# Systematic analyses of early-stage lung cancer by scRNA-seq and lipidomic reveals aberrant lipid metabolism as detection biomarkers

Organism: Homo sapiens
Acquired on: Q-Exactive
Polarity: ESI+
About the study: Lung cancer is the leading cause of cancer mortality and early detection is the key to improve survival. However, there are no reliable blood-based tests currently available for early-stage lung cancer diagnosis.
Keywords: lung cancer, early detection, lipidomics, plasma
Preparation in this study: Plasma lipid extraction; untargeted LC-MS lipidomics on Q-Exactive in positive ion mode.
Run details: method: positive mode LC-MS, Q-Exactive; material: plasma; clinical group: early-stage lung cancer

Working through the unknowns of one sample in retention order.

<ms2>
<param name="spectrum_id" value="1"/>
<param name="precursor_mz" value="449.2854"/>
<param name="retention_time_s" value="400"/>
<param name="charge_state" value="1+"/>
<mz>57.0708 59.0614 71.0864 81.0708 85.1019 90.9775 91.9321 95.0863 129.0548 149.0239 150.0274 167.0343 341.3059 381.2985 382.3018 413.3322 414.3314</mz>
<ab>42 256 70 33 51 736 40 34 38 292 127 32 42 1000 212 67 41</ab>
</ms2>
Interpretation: By mass alone: 85.1019 C6H13+, 71.0864 C5H11+, 59.0614 C2H7N2+. Formula: undetermined. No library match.

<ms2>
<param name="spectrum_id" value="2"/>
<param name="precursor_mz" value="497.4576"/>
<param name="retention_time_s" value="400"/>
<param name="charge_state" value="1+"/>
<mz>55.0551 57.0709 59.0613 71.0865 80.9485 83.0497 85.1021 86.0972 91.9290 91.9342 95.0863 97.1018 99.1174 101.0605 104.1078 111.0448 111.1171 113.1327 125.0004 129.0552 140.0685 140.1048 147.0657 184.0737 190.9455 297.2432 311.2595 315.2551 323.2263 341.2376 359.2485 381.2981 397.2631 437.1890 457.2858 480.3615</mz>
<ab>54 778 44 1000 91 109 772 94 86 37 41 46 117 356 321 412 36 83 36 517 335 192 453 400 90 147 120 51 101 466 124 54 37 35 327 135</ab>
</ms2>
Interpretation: By mass alone: 113.1327 C8H17+, 104.1078 C5H14NO+, 99.1174 C7H15+, 86.0972 C5H12N+, 85.1021 C6H13+, 71.0865 C5H11+, 57.0709 C4H9+, 55.0551 C4H7+. Possible markers: 104.1078 (choline). Formula: undetermined. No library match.

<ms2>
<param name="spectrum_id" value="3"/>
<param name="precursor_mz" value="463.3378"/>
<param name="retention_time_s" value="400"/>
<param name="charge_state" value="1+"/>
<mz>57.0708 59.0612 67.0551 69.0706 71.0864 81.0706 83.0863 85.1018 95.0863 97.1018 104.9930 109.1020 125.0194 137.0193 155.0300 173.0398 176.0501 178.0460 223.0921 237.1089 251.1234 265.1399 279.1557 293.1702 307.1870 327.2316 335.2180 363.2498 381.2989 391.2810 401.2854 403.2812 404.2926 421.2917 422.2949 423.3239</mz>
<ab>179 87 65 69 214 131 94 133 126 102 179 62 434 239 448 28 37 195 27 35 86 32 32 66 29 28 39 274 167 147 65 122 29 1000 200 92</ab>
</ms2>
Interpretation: Neutral losses: C3H6 to 421.2917. By mass alone: 109.1020 C8H13+, 97.1018 C7H13+, 95.0863 C7H11+, 85.1018 C6H13+, 83.0863 C6H11+, 81.0706 C6H9+, 71.0864 C5H11+, 69.0706 C5H9+, 67.0551 C5H7+, 59.0612 C2H7N2+, 57.0708 C4H9+. Formula: undetermined. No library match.

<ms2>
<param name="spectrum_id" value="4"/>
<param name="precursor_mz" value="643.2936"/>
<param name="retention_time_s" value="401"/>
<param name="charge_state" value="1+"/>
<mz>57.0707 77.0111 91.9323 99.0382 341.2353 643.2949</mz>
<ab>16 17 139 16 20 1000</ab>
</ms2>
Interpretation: Best ion formula, uncertain: C33H50NaO7P2+. Another ion of the same compound would help confirm this.

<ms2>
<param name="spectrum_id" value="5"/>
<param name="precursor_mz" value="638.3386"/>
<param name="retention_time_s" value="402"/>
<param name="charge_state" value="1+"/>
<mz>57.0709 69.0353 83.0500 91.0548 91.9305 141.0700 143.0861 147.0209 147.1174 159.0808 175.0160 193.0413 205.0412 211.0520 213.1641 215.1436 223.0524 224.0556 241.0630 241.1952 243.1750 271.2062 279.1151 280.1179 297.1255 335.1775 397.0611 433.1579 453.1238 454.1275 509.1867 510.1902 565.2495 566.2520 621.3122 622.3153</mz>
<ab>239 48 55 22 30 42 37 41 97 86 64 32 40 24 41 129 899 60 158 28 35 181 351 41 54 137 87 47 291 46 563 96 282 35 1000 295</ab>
<ion>"C4H9+" "" "C5H7O+" "" "" "C11H9+" "" "C5H8O3P+" "C11H15+" "C11H11O+" "C6H8O4P+" "" "" "" "C16H21+" "C15H19O+" "" "" "C11H14O4P+" "" "" "C19H27O+" "" "" "C15H22O4P+" "" "C17H19O7P2+" "C19H31O7P2+" "C21H27O7P2+ loss of C12H27N" "" "C25H35O7P2+ loss of C8H19N" "" "C29H43O7P2+ loss of C4H11N" "" "C33H51O7P2+ loss of NH3" ""</ion>
</ms2>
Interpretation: [M+NH4]+ of C33H50O7P2; best candidate, uncertain: CC(C)(C)c1ccc(OP2OCC3(CO2)COP(=O)(Oc2ccc(C(C)(C)C)cc2C(C)(C)C)OC3)c(C(C)(C)C)c1. (p = 0.55).
Possible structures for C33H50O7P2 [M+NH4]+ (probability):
CC(C)(C)c1ccc(OP2OCC3(CO2)COP(=O)(Oc2ccc(C(C)(C)C)cc2C(C)(C)C)OC3)c(C(C)(C)C)c1, p=0.55
other, p=0.45

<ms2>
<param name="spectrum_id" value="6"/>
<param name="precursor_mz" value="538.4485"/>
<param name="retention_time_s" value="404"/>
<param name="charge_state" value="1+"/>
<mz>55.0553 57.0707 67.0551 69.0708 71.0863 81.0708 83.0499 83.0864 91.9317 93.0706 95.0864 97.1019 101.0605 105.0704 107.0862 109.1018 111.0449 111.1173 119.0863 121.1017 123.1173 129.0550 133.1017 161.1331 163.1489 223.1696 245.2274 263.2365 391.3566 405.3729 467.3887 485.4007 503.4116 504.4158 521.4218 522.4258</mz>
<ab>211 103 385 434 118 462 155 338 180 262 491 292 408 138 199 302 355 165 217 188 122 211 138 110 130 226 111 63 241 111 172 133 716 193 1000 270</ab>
<ion>"C4H7+" "C4H9+" "C5H7+" "C5H9+" "C5H11+" "C6H9+" "C5H7O+" "C6H11+" "" "C7H9+" "C7H11+" "C7H13+" "C5H9O2+" "C8H9+" "C8H11+" "C8H13+" "C6H7O2+" "C8H15+" "C9H11+" "C9H13+" "C9H15+" "C6H9O3+" "C10H13+" "C12H17+" "C12H19+" "C14H23O2+" "C18H29+" "" "C26H47O2+ loss of C6H13NO3" "C27H49O2+ loss of C5H11NO3" "C32H51O2+ loss of H9NO3" "C32H53O3+ loss of 2 H2O + NH3" "C32H55O4+ loss of H2O + NH3" "" "C32H57O5+ loss of NH3" ""</ion>
</ms2>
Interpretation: C32H60NO5+; most likely C32H56O5 as [M+NH4]+. No structure assigned. A better scan would help confirm this. (p = 0.71)

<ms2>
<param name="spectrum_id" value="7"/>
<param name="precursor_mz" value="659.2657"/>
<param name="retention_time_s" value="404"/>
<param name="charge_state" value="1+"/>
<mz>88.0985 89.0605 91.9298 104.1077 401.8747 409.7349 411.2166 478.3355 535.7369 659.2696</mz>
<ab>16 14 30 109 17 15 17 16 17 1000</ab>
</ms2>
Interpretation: Ion formula C33H50KO7P2+; adduct and structure open. Another ion of the same compound would help confirm this.

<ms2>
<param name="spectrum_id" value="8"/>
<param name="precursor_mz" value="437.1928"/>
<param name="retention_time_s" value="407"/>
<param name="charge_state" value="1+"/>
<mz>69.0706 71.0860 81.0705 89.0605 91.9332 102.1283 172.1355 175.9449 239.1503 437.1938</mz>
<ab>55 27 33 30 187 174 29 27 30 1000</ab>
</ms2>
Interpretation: By mass alone: 172.1355 C9H18NO2+, 102.1283 C6H16N+, 89.0605 C4H9O2+, 81.0705 C6H9+, 71.0860 C5H11+, 69.0706 C5H9+. Possible markers: 89.0605 (polyethylene glycol unit). Formula: undetermined. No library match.

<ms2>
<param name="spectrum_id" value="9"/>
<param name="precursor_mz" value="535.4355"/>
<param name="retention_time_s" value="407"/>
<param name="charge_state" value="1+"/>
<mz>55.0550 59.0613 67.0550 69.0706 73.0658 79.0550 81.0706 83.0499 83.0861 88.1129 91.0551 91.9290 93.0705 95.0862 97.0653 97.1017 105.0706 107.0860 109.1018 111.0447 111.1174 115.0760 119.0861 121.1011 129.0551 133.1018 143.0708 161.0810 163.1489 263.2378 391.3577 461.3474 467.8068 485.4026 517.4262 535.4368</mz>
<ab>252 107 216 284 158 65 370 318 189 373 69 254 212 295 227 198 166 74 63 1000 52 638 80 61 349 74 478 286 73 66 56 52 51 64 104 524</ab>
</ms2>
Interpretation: Neutral losses: H2O to 517.4262. By mass alone: 163.1489 C12H19+, 133.1018 C10H13+, 119.0861 C9H11+, 111.1174 C8H15+, 109.1018 C8H13+, 107.0860 C8H11+, 105.0706 C8H9+, 97.1017 C7H13+, 95.0862 C7H11+, 93.0705 C7H9+, 91.0551 C7H7+, 88.1129 C5H14N+, 83.0861 C6H11+, 81.0706 C6H9+, 79.0550 C6H7+, 73.0658 C4H9O+, 69.0706 C5H9+, 67.0550 C5H7+, 59.0613 C2H7N2+, 55.0550 C4H7+. Formula: undetermined. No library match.

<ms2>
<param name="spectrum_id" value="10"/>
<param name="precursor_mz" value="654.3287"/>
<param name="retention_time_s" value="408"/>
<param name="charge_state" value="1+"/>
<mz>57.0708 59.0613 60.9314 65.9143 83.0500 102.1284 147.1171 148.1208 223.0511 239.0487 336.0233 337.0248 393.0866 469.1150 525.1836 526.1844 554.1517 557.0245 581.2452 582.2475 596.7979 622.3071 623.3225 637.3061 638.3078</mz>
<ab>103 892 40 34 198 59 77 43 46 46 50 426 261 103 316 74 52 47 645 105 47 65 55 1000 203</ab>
<ion>"C4H9+" "" "" "" "C5H7O+" "" "C11H15+" "" "C4H17O6P2+" "C11H12O4P+" "" "" "C15H23O8P2+" "" "C25H35O8P2+ loss of C8H19N" "" "" "" "C29H43O8P2+ loss of C4H11N" "" "" "C32H50NO7P2+ loss of CH4O" "" "C33H51O8P2+ loss of NH3" ""</ion>
</ms2>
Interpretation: [M+NH4]+ of C33H50O8P2; best candidate, uncertain: CC(C)(C)c1ccc(OP2(=O)OCC3(CO2)COP(=O)(Oc2ccc(C(C)(C)C)cc2C(C)(C)C)OC3)c(C(C)(C)C)c1. A better scan would help confirm this. (p = 0.59).
Possible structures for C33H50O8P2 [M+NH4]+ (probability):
CC(C)(C)c1ccc(OP2(=O)OCC3(CO2)COP(=O)(Oc2ccc(C(C)(C)C)cc2C(C)(C)C)OC3)c(C(C)(C)C)c1, p=0.59
other, p=0.41

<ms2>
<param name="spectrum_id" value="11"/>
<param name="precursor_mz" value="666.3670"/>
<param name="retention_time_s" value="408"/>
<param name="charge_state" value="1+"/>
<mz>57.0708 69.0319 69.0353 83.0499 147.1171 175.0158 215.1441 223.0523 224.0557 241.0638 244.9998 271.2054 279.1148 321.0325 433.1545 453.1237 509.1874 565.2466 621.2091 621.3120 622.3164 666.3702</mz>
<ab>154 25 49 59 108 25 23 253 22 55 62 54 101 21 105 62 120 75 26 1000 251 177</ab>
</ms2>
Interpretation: Neutral losses: C2H7N to 621.3120. By mass alone: 57.0708 C4H9+. Formula: undetermined. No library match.

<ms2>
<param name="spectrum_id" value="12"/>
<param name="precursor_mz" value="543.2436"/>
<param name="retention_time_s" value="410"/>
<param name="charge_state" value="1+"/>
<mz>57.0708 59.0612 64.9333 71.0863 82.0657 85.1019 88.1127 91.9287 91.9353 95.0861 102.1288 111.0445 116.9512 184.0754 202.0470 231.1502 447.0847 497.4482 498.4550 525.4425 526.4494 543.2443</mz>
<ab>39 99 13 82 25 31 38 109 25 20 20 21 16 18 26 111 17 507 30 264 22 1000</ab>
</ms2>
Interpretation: By mass alone: 88.1127 C5H14N+, 85.1019 C6H13+, 71.0863 C5H11+, 59.0612 C2H7N2+, 57.0708 C4H9+. Formula: undetermined. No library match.

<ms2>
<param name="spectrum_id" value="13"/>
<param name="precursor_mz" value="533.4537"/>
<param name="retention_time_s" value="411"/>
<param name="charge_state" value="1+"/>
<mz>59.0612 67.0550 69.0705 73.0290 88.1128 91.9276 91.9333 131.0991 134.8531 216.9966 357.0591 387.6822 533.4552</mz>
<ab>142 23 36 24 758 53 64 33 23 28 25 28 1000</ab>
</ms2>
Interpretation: Ion formula C32H62NaO4+; adduct and structure open. Another ion of the same compound would help confirm this.

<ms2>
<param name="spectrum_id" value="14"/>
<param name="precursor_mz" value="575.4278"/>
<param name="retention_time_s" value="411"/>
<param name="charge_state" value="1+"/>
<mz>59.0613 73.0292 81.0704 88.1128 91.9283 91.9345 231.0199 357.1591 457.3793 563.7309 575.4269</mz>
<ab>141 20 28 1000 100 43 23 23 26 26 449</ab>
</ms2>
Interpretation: By mass alone: 88.1128 C5H14N+, 59.0613 C2H7N2+. Tentative formulas, best first: C30H59N2O8+ 0.11. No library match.

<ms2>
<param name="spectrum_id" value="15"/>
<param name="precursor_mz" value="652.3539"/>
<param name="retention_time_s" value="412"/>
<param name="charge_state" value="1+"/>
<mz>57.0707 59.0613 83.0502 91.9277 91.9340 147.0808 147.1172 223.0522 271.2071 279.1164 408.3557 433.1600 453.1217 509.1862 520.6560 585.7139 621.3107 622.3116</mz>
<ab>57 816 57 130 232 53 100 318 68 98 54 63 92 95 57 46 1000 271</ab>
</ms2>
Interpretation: By mass alone: 83.0502 C5H7O+, 59.0613 C2H7N2+, 57.0707 C4H9+. Formula: undetermined. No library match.

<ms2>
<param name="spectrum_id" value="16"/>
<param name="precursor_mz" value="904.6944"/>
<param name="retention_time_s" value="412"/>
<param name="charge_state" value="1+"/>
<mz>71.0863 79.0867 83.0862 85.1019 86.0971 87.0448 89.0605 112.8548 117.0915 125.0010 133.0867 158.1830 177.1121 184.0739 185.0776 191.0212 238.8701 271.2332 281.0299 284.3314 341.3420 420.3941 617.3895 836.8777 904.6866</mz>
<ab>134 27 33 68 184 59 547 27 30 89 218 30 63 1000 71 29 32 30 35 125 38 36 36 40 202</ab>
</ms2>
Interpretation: By mass alone: 89.0605 C4H9O2+, 87.0448 C4H7O2+, 86.0971 C5H12N+, 85.1019 C6H13+, 71.0863 C5H11+. Possible markers: 89.0605 (polyethylene glycol unit). Formula: undetermined. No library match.
